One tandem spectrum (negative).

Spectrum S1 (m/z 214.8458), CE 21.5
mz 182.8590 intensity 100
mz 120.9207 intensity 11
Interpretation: Reads as inorganic or metal-containing ion. A better scan would help confirm this. (p = 0.78) The spectrum may be mixed. Observed at 28.5 min.

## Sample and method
Sample origin: Solanum lycopersicum
Instrument: Thermo Q Exactive Plus Orbitrap
Preparation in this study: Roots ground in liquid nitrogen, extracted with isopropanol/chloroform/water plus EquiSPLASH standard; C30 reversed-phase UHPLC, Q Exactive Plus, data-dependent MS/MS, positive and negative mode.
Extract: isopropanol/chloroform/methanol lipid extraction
Method: C30 reversed phase, negative mode
Strain: Moneymaker
Treatment: hypoxia (48 h waterlogging)
Material: roots
Data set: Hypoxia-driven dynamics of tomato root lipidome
